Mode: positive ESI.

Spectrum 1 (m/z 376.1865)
mz = 312.1920 | ab = 27
mz = 280.1371 | ab = 7
mz = 279.1334 | ab = 22 | annotation = C14H19N2O4+ loss of C5H7NO
mz = 261.1225 | ab = 10 | annotation = C14H17N2O3+
mz = 234.1313 | ab = 18
mz = 233.1283 | ab = 97 | annotation = C13H17N2O2+
mz = 229.1518 | ab = 8
mz = 183.0745 | ab = 8 | annotation = C8H11N2O3+
mz = 181.0970 | ab = 9 | annotation = C9H13N2O2+
mz = 181.0622 | ab = 7 | annotation = C8H9N2O3+
mz = 155.0802 | ab = 14 | annotation = C7H11N2O2+
mz = 153.1021 | ab = 8 | annotation = C8H13N2O+
mz = 137.0800 | ab = 7
mz = 136.0751 | ab = 100 | annotation = C8H10NO+
mz = 129.1027 | ab = 9 | annotation = C6H13N2O+
mz = 116.0699 | ab = 62 | annotation = C5H10NO2+
mz = 110.0700 | ab = 11 | annotation = C5H8N3+
mz = 84.0799 | ab = 8 | annotation = C5H10N+
What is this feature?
Tentatively Pro-Tyr-Pro, O=C(NC(Cc1ccc(O)cc1)C(=O)N1CCCC1C(=O)O)C1CCCN1 or a related isomer (C19H25N3O5, [M+H]+). It comes off at 1.9 min.
Structure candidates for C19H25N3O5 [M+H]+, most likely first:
Pro-Tyr-Pro, O=C(NC(Cc1ccc(O)cc1)C(=O)N1CCCC1C(=O)O)C1CCCN1 0.59
Tyr-Pro-Pro, NC(Cc1ccc(O)cc1)C(=O)N1CCCC1C(=O)N1CCCC1C(=O)O 0.08
none of these 0.33

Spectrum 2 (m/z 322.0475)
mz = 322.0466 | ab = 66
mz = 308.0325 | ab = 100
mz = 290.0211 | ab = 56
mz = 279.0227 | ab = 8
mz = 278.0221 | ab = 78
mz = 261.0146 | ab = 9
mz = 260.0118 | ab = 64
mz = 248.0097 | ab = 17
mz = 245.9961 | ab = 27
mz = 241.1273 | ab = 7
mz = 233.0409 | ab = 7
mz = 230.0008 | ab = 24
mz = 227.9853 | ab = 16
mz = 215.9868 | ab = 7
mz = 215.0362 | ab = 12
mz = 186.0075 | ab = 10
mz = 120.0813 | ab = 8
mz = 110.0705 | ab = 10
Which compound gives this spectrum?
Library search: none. Formula candidates: C13H12N3O5S+ 0.17. Losses from the precursor: CH4O to 290.0211. It comes off at 1.9 min.

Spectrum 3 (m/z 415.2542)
mz = 415.2579 | ab = 27 | annotation = C19H35N4O6+ precursor
mz = 316.1854 | ab = 39 | annotation = C14H26N3O5+ loss of C5H9NO
mz = 304.1622 | ab = 20
mz = 244.1283 | ab = 23 | annotation = C10H18N3O4+
mz = 229.1546 | ab = 31 | annotation = C11H21N2O3+
mz = 219.1330 | ab = 25 | annotation = C9H19N2O4+
mz = 217.1176 | ab = 15 | annotation = C9H17N2O4+
mz = 211.1426 | ab = 47
mz = 203.1018 | ab = 62 | annotation = C8H15N2O4+
mz = 197.1280 | ab = 29 | annotation = C10H17N2O2+
mz = 185.1656 | ab = 20 | annotation = C10H21N2O+
mz = 183.1495 | ab = 100 | annotation = C10H19N2O+
mz = 169.1332 | ab = 21 | annotation = C9H17N2O+
mz = 147.0784 | ab = 15
mz = 143.1182 | ab = 46 | annotation = C7H15N2O+
mz = 116.0691 | ab = 15
mz = 102.0539 | ab = 16 | annotation = C4H8NO2+
mz = 86.0967 | ab = 17 | annotation = C5H12N+
Which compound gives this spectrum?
Likely formula C19H34N4O6 ([M+H]+, ion C19H35N4O6+). Class: Polypeptides. A better scan would help confirm this. It comes off at 2.0 min.
Structure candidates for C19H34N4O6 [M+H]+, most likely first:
CC(C)CC(NC(=O)C1CCCN1C(=O)C(N)C(C)C)C(=O)NC(CO)C(=O)O (in silico) 0.06
CCC(C)C(NC(=O)C1CCCN1C(=O)C(N)C(C)C)C(=O)NC(CO)C(=O)O (in silico) 0.04
none of these 0.90

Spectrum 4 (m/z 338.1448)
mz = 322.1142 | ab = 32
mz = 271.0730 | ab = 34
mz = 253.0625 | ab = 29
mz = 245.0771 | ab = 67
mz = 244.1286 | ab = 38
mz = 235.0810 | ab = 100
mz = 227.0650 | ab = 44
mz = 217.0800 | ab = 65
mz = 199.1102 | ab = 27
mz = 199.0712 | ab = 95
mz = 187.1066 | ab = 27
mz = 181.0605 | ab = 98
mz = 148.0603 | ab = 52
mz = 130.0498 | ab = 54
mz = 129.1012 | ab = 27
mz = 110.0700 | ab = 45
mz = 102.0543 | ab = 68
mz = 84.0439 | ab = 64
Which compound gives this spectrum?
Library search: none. No formula scored well. Small ions: 102.0543 C4H8NO2+. It comes off at 2.0 min.

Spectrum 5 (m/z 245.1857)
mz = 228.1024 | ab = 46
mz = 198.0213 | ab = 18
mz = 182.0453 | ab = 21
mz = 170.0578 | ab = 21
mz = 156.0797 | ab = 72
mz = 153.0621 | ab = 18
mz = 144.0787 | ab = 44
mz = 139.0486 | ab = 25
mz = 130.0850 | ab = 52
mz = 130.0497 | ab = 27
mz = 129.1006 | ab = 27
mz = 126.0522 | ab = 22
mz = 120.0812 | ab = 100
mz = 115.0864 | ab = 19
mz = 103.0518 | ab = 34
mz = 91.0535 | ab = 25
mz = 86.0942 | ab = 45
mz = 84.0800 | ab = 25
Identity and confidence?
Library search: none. Formula candidates: C12H25N2O3+ 0.34. Small ions: 115.0864 C5H11N2O+, 84.0800 C5H10N+. It comes off at 2.0 min.

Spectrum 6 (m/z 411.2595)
mz = 214.1269 | ab = 11
mz = 213.1233 | ab = 100 | annotation = C10H17N2O3+
mz = 171.1490 | ab = 10 | annotation = C9H19N2O+
mz = 116.0700 | ab = 18 | annotation = C5H10NO2+
What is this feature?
Likely CC(C)C(N)C(=O)NC(C(=O)N1CCCC1C(=O)N1CCCC1C(=O)O)C(C)C or a close isomer (C20H34N4O5, [M+H]+). It comes off at 2.1 min.
Structure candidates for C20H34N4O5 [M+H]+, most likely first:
CC(C)C(N)C(=O)NC(C(=O)N1CCCC1C(=O)N1CCCC1C(=O)O)C(C)C 0.77
none of these 0.23

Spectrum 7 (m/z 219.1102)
mz = 203.1282 | ab = 4
mz = 156.0811 | ab = 5 | annotation = C11H10N+ loss of CH5NO2
mz = 155.0598 | ab = 7 | annotation = C10H7N2+ loss of C2H8O2
mz = 154.0652 | ab = 7 | annotation = C11H8N+ loss of CH7NO2
mz = 145.0829 | ab = 37
mz = 145.0378 | ab = 5 | annotation = C8H5N2O+ loss of C4H10O
mz = 144.0802 | ab = 100 | annotation = C10H10N+ loss of C2H5NO2
mz = 143.0711 | ab = 26
mz = 131.0674 | ab = 6
mz = 130.0660 | ab = 7 | annotation = C9H8N+ loss of C3H7NO2
mz = 129.0689 | ab = 6 | annotation = C10H9+ loss of C2H6N2O2
mz = 128.0476 | ab = 6
mz = 127.0535 | ab = 5 | annotation = C10H7+ loss of C2H8N2O2
mz = 117.0693 | ab = 8 | annotation = C9H9+
mz = 115.0534 | ab = 6 | annotation = C9H7+
mz = 110.0706 | ab = 8
mz = 107.0510 | ab = 6 | annotation = C7H7O+
mz = 103.0535 | ab = 5 | annotation = C8H7+
Identity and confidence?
Likely formula C12H14N2O2 ([M+H]+, ion C12H15N2O2+). A better scan would help confirm this. It comes off at 2.1 min.

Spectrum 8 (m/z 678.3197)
mz = 678.3192 | ab = 46 | annotation = C29H44N9O10+ precursor
mz = 436.1999 | ab = 13
mz = 435.1977 | ab = 56
mz = 418.1909 | ab = 11
mz = 417.1868 | ab = 44
mz = 408.2054 | ab = 12
mz = 407.2018 | ab = 38
mz = 389.1919 | ab = 20
mz = 357.2100 | ab = 10
mz = 332.1450 | ab = 19
mz = 323.1167 | ab = 11
mz = 322.1140 | ab = 75
mz = 304.1035 | ab = 53
mz = 294.1183 | ab = 11
mz = 245.1306 | ab = 11
mz = 244.1287 | ab = 100
mz = 235.0834 | ab = 40
mz = 147.0762 | ab = 16 | annotation = C5H11N2O3+
What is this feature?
Tentative composition C29H44N9O10+. It comes off at 2.2 min.

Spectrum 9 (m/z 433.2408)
mz = 433.2410 | ab = 100 | annotation = C20H34N4NaO5+ precursor
mz = 337.1929 | ab = 10
mz = 336.1885 | ab = 46
mz = 320.1973 | ab = 4
mz = 261.1222 | ab = 9
mz = 239.1360 | ab = 22
mz = 237.1210 | ab = 3
mz = 235.1044 | ab = 11
mz = 187.1076 | ab = 3
mz = 173.1282 | ab = 8
mz = 150.0540 | ab = 5
mz = 143.1165 | ab = 3 | annotation = C7H15N2O+
mz = 140.0670 | ab = 4
mz = 138.0523 | ab = 17
mz = 136.0757 | ab = 4 | annotation = C8H10NO+
mz = 129.1038 | ab = 3 | annotation = C6H13N2O+
mz = 120.0801 | ab = 3
mz = 86.0973 | ab = 4 | annotation = C5H12N+
What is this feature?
Tentatively CC(C)C(N)C(=O)NC(C(=O)N1CCCC1C(=O)N1CCCC1C(=O)O)C(C)C or a related isomer (C20H34N4O5, [M+Na]+). Class: Polypeptides. It comes off at 2.2 min.
Structure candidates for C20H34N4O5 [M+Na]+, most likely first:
CC(C)C(N)C(=O)NC(C(=O)N1CCCC1C(=O)N1CCCC1C(=O)O)C(C)C 0.23
none of these 0.77

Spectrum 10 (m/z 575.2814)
mz = 575.2821 | ab = 35 | annotation = C27H39N6O8+ precursor
mz = 429.2145 | ab = 31
mz = 428.2134 | ab = 95
mz = 332.1640 | ab = 14
mz = 331.1610 | ab = 81
mz = 323.1696 | ab = 13
mz = 245.1279 | ab = 58 | annotation = C14H17N2O2+
mz = 234.1083 | ab = 20 | annotation = C8H16N3O5+
mz = 227.1019 | ab = 32
mz = 226.1189 | ab = 34 | annotation = C10H16N3O3+
mz = 218.1356 | ab = 16
mz = 217.1329 | ab = 100 | annotation = C13H17N2O+
mz = 217.0813 | ab = 23
mz = 216.0970 | ab = 14 | annotation = C8H14N3O4+
mz = 199.1094 | ab = 13 | annotation = C9H15N2O3+
mz = 198.1242 | ab = 17 | annotation = C9H16N3O2+
mz = 187.1086 | ab = 21 | annotation = C8H15N2O3+
mz = 120.0799 | ab = 46 | annotation = C8H10N+
What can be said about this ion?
Likely NC(=O)CCC(NC(=O)C1CCCN1C(=O)C1CCCN1C(=O)C(N)Cc1ccccc1)C(=O)NC(CO)C(=O)O or a close isomer (C27H38N6O8, [M+H]+). Class: Polypeptides. It comes off at 2.2 min.
Structure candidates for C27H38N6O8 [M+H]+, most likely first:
NC(=O)CCC(NC(=O)C1CCCN1C(=O)C1CCCN1C(=O)C(N)Cc1ccccc1)C(=O)NC(CO)C(=O)O 0.75
none of these 0.25

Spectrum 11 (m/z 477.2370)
mz = 312.1913 | ab = 5 | annotation = C15H26N3O4+
mz = 283.1041 | ab = 12
mz = 249.0901 | ab = 15
mz = 230.1578 | ab = 14
mz = 229.1543 | ab = 100 | annotation = C11H21N2O3+
mz = 217.0976 | ab = 28 | annotation = C12H13N2O2+
mz = 214.0529 | ab = 32 | annotation = C9H12NO3S+
mz = 185.0923 | ab = 8 | annotation = C8H13N2O3+
mz = 183.1480 | ab = 7 | annotation = C10H19N2O+
mz = 168.0654 | ab = 25 | annotation = C8H10NO3+
mz = 167.0809 | ab = 6 | annotation = C8H11N2O2+
mz = 157.0971 | ab = 30 | annotation = C7H13N2O2+
mz = 151.0620 | ab = 41
mz = 150.0547 | ab = 32 | annotation = C8H8NO2+
mz = 145.0824 | ab = 8
mz = 144.0803 | ab = 44 | annotation = C10H10N+
mz = 124.0396 | ab = 8 | annotation = C6H6NO2+
mz = 120.0800 | ab = 9 | annotation = C8H10N+
Identity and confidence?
Likely formula C20H36N4O7S ([M+H]+, ion C20H37N4O7S+). Class: Polypeptides. A better scan would help confirm this. It comes off at 2.2 min.
Structure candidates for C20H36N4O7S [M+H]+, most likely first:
CCC(C)C(NC(=O)C1CCCN1C(=O)C(CCS(C)=O)NC(=O)C(N)C(C)O)C(=O)O (in silico) 0.07
CC(C)CC(NC(=O)C1CCCN1C(=O)C(CCS(C)=O)NC(=O)C(N)C(C)O)C(=O)O (in silico) 0.03
none of these 0.90

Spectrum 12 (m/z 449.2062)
mz = 316.1319 | ab = 13
mz = 272.1047 | ab = 7 | annotation = C11H18N3O3S+
mz = 247.1105 | ab = 26 | annotation = C10H19N2O3S+
mz = 205.1007 | ab = 12
mz = 203.1024 | ab = 48 | annotation = C8H15N2O4+
mz = 199.1085 | ab = 7 | annotation = C9H15N2O3+
mz = 196.1063 | ab = 8 | annotation = C9H14N3O2+
mz = 186.0938 | ab = 8
mz = 185.0919 | ab = 100 | annotation = C8H13N2O3+
mz = 175.1078 | ab = 58 | annotation = C7H15N2O3+
mz = 159.0761 | ab = 9 | annotation = C6H11N2O3+
mz = 157.0970 | ab = 26 | annotation = C7H13N2O2+
mz = 141.0649 | ab = 24 | annotation = C6H9N2O2+
mz = 139.0848 | ab = 6 | annotation = C7H11N2O+
mz = 130.0859 | ab = 44 | annotation = C6H12NO2+
mz = 116.0699 | ab = 66 | annotation = C5H10NO2+
mz = 104.0520 | ab = 47 | annotation = C4H10NS+
mz = 86.0960 | ab = 9 | annotation = C5H12N+
Identity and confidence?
Tentatively CSCCC(NC(=O)C(NC(=O)C(N)C(C)O)C(C)O)C(=O)N1CCCC1C(=O)O or a related isomer (C18H32N4O7S, [M+H]+). It comes off at 2.3 min.
Structure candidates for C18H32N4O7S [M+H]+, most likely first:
CSCCC(NC(=O)C(NC(=O)C(N)C(C)O)C(C)O)C(=O)N1CCCC1C(=O)O 0.59
none of these 0.41

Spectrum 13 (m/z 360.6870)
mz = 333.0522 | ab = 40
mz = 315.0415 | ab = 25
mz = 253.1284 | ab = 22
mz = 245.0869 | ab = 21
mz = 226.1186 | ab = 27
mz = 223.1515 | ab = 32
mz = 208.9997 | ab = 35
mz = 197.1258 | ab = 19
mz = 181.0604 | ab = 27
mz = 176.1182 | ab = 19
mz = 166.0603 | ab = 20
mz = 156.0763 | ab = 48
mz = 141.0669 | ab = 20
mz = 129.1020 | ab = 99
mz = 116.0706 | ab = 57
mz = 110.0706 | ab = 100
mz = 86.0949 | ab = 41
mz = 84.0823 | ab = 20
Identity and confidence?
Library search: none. No formula scored well. Small ions: 116.0706 C5H10NO2+, 86.0949 C5H12N+, 84.0823 C5H10N+. It comes off at 2.3 min.

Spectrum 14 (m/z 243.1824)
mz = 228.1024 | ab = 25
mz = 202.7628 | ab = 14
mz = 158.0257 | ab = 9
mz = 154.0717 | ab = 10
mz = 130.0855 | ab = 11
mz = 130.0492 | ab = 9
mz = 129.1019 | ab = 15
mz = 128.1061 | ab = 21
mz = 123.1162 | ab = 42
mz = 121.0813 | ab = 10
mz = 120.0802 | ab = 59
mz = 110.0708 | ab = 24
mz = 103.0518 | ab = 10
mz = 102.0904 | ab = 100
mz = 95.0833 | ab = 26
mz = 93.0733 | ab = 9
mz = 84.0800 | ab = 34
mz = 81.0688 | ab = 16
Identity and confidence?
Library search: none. Formula candidates: C11H23N4O2+ 0.08. Small ions: 84.0800 C5H10N+. It comes off at 2.3 min.

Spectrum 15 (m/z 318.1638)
mz = 301.1697 | ab = 25
mz = 300.1690 | ab = 100
mz = 255.1111 | ab = 18
mz = 244.1639 | ab = 28 | annotation = C11H22N3O3+ loss of C2H2O3
mz = 227.1178 | ab = 78
mz = 217.1329 | ab = 15
mz = 203.1165 | ab = 21 | annotation = C12H15N2O+
mz = 181.0960 | ab = 40 | annotation = C9H13N2O2+
mz = 153.1030 | ab = 28 | annotation = C8H13N2O+
mz = 147.1117 | ab = 20 | annotation = C6H15N2O2+
mz = 142.0855 | ab = 18 | annotation = C7H12NO2+
mz = 130.0852 | ab = 24 | annotation = C6H12NO2+
mz = 130.0640 | ab = 14 | annotation = C9H8N+
mz = 129.1016 | ab = 34 | annotation = C6H13N2O+
mz = 125.0719 | ab = 29 | annotation = C6H9N2O+
mz = 120.0801 | ab = 30 | annotation = C8H10N+
mz = 102.0538 | ab = 17 | annotation = C4H8NO2+
mz = 84.0432 | ab = 23 | annotation = C4H6NO+
Which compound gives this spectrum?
Likely formula C13H23N3O6 ([M+H]+, ion C13H24N3O6+). A better scan would help confirm this. It comes off at 2.3 min.

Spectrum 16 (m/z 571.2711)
mz = 428.2129 | ab = 69 | annotation = C18H30N5O7+
mz = 367.1609 | ab = 14
mz = 360.1433 | ab = 15
mz = 359.1562 | ab = 21
mz = 339.1652 | ab = 12
mz = 331.1585 | ab = 34
mz = 286.1012 | ab = 32
mz = 268.0911 | ab = 57
mz = 258.1075 | ab = 14
mz = 245.1276 | ab = 23 | annotation = C14H17N2O2+
mz = 227.1041 | ab = 14
mz = 226.1188 | ab = 26 | annotation = C10H16N3O3+
mz = 217.1328 | ab = 29 | annotation = C13H17N2O+
mz = 217.0804 | ab = 14
mz = 216.0977 | ab = 12 | annotation = C8H14N3O4+
mz = 187.1082 | ab = 100 | annotation = C8H15N2O3+
mz = 185.0561 | ab = 14
mz = 120.0809 | ab = 20 | annotation = C8H10N+
Best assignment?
Tentative composition C24H39N6O10+. A better scan would help confirm this. It comes off at 2.3 min.

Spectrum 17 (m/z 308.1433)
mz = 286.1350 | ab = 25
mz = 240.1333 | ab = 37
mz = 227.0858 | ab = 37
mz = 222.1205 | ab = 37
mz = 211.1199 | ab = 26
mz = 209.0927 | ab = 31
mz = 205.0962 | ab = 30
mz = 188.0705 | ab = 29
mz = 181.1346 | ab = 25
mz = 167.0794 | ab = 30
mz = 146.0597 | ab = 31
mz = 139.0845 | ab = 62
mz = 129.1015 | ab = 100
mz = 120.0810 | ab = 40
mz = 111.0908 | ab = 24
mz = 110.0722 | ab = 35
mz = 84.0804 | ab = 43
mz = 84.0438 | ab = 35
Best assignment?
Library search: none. No formula scored well. Small ions: 84.0804 C5H10N+. It comes off at 2.3 min.

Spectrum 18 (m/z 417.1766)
mz = 320.1229 | ab = 12 | annotation = C15H18N3O5+ loss of C5H7NO
mz = 303.0979 | ab = 52 | annotation = C15H15N2O5+
mz = 284.1377 | ab = 18 | annotation = C16H18N3O2+
mz = 257.1442 | ab = 11
mz = 256.1435 | ab = 39 | annotation = C15H18N3O+
mz = 245.1139 | ab = 16 | annotation = C10H17N2O5+
mz = 229.1545 | ab = 43
mz = 183.1471 | ab = 8 | annotation = C10H19N2O+
mz = 173.1272 | ab = 11 | annotation = C8H17N2O2+
mz = 170.0588 | ab = 15
mz = 160.0932 | ab = 10
mz = 159.0904 | ab = 100 | annotation = C10H11N2+
mz = 144.0810 | ab = 12 | annotation = C10H10N+
mz = 143.1200 | ab = 9
mz = 132.0808 | ab = 16 | annotation = C9H10N+
mz = 130.0650 | ab = 15 | annotation = C9H8N+
mz = 129.1029 | ab = 11 | annotation = C6H13N2O+
mz = 125.0704 | ab = 31 | annotation = C6H9N2O+
Annotation?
Likely O=C(O)CC(NC(=O)C(Cc1c[nH]c2ccccc12)NC(=O)C1CCCN1)C(=O)O or a close isomer (C20H24N4O6, [M+H]+). It comes off at 2.3 min.
Structure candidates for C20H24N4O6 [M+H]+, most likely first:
O=C(O)CC(NC(=O)C(Cc1c[nH]c2ccccc12)NC(=O)C1CCCN1)C(=O)O 0.73
none of these 0.27

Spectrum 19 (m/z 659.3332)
mz = 659.3336 | ab = 98 | annotation = C27H47N8O11+ precursor
mz = 642.3103 | ab = 33 | annotation = C27H44N7O11+ loss of NH3
mz = 512.2836 | ab = 26
mz = 390.1595 | ab = 61
mz = 384.2225 | ab = 35
mz = 373.1347 | ab = 48
mz = 356.1093 | ab = 33
mz = 339.2043 | ab = 28
mz = 276.1185 | ab = 45
mz = 271.1397 | ab = 56
mz = 259.0896 | ab = 67
mz = 258.1080 | ab = 77
mz = 243.1087 | ab = 100
mz = 226.1179 | ab = 30 | annotation = C10H16N3O3+
mz = 226.0816 | ab = 27
mz = 214.1173 | ab = 30
mz = 171.1124 | ab = 26 | annotation = C8H15N2O2+
mz = 132.0759 | ab = 36 | annotation = C4H10N3O2+
Annotation?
Likely formula C27H46N8O11 ([M+H]+, ion C27H47N8O11+). It comes off at 2.4 min.
Structure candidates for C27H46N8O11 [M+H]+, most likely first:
CCC(C)C(N)C(=O)NCC(=O)NC(C(=O)NC(CC(N)=O)C(=O)NC(CCC(N)=O)C(=O)NC(CCC(=O)O)C(=O)O)C(C)C (in silico) 0.16
none of these 0.84

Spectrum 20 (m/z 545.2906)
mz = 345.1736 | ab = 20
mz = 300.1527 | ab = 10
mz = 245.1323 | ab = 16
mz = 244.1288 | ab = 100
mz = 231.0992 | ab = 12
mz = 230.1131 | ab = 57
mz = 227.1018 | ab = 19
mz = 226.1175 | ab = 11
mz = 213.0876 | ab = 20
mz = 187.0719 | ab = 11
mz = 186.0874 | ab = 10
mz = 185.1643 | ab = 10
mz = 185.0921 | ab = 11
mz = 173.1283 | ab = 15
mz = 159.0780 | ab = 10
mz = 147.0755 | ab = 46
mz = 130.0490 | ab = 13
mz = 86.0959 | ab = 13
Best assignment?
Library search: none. No formula scored well. Small ions: 86.0959 C5H12N+. It comes off at 2.4 min.

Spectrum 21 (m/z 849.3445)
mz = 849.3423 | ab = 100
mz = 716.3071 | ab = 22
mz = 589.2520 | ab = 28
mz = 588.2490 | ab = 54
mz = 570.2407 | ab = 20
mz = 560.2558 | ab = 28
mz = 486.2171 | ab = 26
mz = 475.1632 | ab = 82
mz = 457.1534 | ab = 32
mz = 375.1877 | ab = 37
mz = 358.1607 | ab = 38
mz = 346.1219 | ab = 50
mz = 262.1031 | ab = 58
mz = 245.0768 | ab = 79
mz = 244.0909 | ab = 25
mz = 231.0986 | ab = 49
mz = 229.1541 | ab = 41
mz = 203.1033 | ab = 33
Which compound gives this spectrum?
Tentative composition C33H53N8O18+. It comes off at 2.4 min.

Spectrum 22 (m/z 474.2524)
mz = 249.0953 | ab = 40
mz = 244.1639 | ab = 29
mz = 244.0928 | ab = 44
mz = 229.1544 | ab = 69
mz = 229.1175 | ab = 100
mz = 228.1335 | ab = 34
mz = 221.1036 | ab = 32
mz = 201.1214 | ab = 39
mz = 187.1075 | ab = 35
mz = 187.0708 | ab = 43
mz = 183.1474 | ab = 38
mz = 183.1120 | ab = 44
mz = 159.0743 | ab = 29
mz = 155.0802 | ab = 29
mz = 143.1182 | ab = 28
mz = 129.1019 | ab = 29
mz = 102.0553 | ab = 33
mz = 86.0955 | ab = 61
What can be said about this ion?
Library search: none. No formula scored well. Small ions: 102.0553 C4H8NO2+, 86.0955 C5H12N+. It comes off at 2.5 min.

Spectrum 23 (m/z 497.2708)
mz = 331.1597 | ab = 3
mz = 250.1532 | ab = 5
mz = 244.1274 | ab = 3
mz = 240.1682 | ab = 4
mz = 231.1143 | ab = 17
mz = 230.1135 | ab = 100 | annotation = C9H16N3O4+
mz = 214.0875 | ab = 4
mz = 213.0869 | ab = 17
mz = 195.0777 | ab = 3
mz = 156.0842 | ab = 6
mz = 155.0815 | ab = 53 | annotation = C7H11N2O2+
mz = 133.0607 | ab = 7 | annotation = C4H9N2O3+
mz = 127.0858 | ab = 25 | annotation = C6H11N2O+
mz = 116.0687 | ab = 4
What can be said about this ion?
Tentatively CCC(C)C(NC(=O)C1CCCN1C(=O)CN)C(=O)N1CCCC1C(=O)NC(CC(N)=O)C(=O)O or a related isomer (C22H36N6O7, [M+H]+). Class: Polypeptides. It comes off at 2.5 min.
Structure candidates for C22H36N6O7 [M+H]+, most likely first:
CCC(C)C(NC(=O)C1CCCN1C(=O)CN)C(=O)N1CCCC1C(=O)NC(CC(N)=O)C(=O)O 0.30
CC(C)CC(NC(=O)C1CCCN1C(=O)CN)C(=O)N1CCCC1C(=O)NC(CC(N)=O)C(=O)O (in silico) 0.10
none of these 0.60

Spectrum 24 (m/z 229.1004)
mz = 182.0985 | ab = 9
mz = 181.0964 | ab = 56 | annotation = C9H13N2O2+ loss of CH4S
mz = 168.0795 | ab = 7
mz = 167.0692 | ab = 3
mz = 158.0957 | ab = 11
mz = 156.0781 | ab = 5
mz = 153.1017 | ab = 21 | annotation = C8H13N2O+ loss of C2H4OS
mz = 153.0639 | ab = 5
mz = 143.0722 | ab = 7
mz = 130.0648 | ab = 4 | annotation = C9H8N+ loss of CH9NO2S
mz = 126.0740 | ab = 11
mz = 125.0706 | ab = 100 | annotation = C6H9N2O+
mz = 118.0612 | ab = 4
mz = 116.0688 | ab = 4 | annotation = C5H10NO2+
mz = 98.0585 | ab = 4
mz = 86.0963 | ab = 3
mz = 84.0800 | ab = 5 | annotation = C5H10N+
Annotation?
Tentatively cyclo(methionylpropyl), CSCCC1NC(=O)C2CCCN2C1=O or a related isomer (C10H16N2O2S, [M+H]+). It comes off at 2.5 min.
Structure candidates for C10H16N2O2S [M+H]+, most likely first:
cyclo(methionylpropyl), CSCCC1NC(=O)C2CCCN2C1=O 0.54
none of these 0.46

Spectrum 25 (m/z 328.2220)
mz = 235.1195 | ab = 9
mz = 226.1587 | ab = 9
mz = 211.1072 | ab = 10 | annotation = C10H15N2O3+
mz = 199.1072 | ab = 10 | annotation = C9H15N2O3+
mz = 186.1697 | ab = 11
mz = 185.1654 | ab = 40 | annotation = C10H21N2O+
mz = 185.0900 | ab = 15
mz = 181.0988 | ab = 14 | annotation = C9H13N2O2+
mz = 175.1169 | ab = 10
mz = 166.0616 | ab = 10 | annotation = C7H8N3O2+
mz = 157.0956 | ab = 16 | annotation = C7H13N2O2+
mz = 141.1010 | ab = 23 | annotation = C7H13N2O+
mz = 129.1016 | ab = 29 | annotation = C6H13N2O+
mz = 127.0867 | ab = 11 | annotation = C6H11N2O+
mz = 116.0704 | ab = 100 | annotation = C5H10NO2+
mz = 110.0710 | ab = 25 | annotation = C5H8N3+
mz = 98.0576 | ab = 9
mz = 86.0957 | ab = 41 | annotation = C5H12N+
What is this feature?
Tentative composition C16H30N3O4+. It comes off at 2.6 min.
Structure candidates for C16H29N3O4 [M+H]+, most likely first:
Leu-Val-Pro, CC(C)CC(N)C(=O)NC(C(=O)N1CCCC1C(=O)O)C(C)C 0.14
Ile-Val-Pro, CCC(C)C(N)C(=O)NC(C(=O)N1CCCC1C(=O)O)C(C)C 0.11
Val-Ile-Pro, CCC(C)C(NC(=O)C(N)C(C)C)C(=O)N1CCCC1C(=O)O 0.09
Val-Leu-Pro, CC(C)CC(NC(=O)C(N)C(C)C)C(=O)N1CCCC1C(=O)O 0.09
none of these 0.57

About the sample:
Source given for the study: environmental samples
Acquired on: maXis
Preparation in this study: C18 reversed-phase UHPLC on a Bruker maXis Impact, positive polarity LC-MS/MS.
Setting: cave
Material: bacterial isolate
Dataset: Cave Bacteria Metabolic Profiling
